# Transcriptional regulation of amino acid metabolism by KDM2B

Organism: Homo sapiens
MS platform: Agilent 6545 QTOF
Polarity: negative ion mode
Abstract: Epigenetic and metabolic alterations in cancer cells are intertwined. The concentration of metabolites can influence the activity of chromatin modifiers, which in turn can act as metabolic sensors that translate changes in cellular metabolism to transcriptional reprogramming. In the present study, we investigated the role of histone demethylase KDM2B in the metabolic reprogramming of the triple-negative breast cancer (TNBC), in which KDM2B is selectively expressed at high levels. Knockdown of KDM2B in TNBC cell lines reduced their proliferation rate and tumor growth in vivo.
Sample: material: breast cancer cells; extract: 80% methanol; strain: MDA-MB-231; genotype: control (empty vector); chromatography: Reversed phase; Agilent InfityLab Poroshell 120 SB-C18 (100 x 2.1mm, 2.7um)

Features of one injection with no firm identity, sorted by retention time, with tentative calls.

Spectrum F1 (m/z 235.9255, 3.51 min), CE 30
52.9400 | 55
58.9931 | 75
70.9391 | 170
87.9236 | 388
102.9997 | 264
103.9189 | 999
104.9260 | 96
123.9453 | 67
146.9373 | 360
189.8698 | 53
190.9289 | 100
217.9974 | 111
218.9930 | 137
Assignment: Likely inorganic or metal-containing ion. Confidence 0.80.

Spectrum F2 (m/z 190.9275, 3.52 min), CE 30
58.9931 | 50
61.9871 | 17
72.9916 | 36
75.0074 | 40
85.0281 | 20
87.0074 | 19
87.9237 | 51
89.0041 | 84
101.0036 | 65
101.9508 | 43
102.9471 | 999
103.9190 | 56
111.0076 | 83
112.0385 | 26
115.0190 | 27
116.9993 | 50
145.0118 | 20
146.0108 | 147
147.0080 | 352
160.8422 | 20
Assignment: Likely inorganic or metal-containing ion. A better scan would help confirm this. Confidence 0.78.

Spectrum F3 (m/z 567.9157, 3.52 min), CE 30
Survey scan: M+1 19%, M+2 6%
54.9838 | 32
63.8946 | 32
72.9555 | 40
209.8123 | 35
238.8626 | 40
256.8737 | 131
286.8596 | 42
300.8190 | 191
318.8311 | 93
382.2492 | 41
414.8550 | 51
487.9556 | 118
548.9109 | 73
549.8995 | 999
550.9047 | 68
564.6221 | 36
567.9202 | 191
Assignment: Likely inorganic or metal-containing ion. Confidence 0.80.

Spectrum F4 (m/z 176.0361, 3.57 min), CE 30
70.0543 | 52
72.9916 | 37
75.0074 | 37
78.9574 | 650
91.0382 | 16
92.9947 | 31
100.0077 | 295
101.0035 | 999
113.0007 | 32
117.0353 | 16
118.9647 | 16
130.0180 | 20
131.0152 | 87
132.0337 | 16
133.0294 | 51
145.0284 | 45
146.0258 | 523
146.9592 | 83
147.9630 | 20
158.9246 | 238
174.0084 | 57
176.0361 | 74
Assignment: Ion formula probably C9H6NO3-. Another ion of the same compound would help confirm this.

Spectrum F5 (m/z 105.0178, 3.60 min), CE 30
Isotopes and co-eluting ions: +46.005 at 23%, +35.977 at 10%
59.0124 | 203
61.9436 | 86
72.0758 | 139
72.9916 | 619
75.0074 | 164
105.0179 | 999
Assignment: Losses from the precursor: CH2O to 75.0074, CH4O to 72.9916, CH2O2 to 59.0124.

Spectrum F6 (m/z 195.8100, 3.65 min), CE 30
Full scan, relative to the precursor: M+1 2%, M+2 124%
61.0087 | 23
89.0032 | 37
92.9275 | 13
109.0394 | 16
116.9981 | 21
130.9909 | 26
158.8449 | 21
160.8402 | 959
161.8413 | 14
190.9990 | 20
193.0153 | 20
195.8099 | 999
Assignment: Likely inorganic or metal-containing ion. Confidence 0.80.

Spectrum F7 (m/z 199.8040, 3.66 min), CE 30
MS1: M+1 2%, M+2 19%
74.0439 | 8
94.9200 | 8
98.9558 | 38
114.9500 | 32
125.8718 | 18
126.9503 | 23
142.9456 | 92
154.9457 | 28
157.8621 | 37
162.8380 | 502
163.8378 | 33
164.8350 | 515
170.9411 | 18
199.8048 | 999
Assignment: Likely inorganic or metal-containing ion. Confidence 0.80.

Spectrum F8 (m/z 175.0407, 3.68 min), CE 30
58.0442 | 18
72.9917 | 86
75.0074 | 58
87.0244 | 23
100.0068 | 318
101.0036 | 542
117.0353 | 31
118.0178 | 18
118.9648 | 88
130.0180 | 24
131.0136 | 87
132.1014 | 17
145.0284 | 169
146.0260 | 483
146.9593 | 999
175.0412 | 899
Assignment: Losses from the precursor: CH2O to 145.0284, C2H5NO2 to 100.0068.
